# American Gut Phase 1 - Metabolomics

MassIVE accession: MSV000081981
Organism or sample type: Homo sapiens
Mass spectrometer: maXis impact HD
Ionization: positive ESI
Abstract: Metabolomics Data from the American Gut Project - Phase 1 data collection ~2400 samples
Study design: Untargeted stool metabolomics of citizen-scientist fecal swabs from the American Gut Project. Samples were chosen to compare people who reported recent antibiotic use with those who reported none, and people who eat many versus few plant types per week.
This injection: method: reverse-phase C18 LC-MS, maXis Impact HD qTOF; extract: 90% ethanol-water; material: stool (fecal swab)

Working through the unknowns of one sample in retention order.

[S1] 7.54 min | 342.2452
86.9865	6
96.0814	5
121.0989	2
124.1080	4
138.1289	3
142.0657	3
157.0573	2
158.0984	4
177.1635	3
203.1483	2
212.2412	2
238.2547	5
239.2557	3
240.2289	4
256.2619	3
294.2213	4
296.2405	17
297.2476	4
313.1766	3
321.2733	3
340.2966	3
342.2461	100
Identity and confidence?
Ion formula probably C19H36NO2S+. This scan alone may not settle the call.

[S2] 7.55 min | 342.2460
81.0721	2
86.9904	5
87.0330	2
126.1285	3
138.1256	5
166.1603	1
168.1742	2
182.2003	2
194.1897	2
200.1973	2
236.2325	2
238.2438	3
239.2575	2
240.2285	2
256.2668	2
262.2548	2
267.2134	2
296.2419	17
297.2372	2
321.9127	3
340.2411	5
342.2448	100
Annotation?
Ion formula probably C19H36NO2S+. This scan alone may not settle the call.

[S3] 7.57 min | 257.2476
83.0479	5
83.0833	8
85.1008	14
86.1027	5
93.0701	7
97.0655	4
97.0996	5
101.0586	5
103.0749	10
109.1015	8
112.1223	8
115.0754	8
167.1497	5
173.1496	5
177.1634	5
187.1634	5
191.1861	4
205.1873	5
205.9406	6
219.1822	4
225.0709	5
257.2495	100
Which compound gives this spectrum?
Ranked ion formulas (unconfirmed): C16H33O2+, score 0.40. Small ions: 115.0754 C6H11O2+, 103.0749 C5H11O2+, 85.1008 C6H13+.
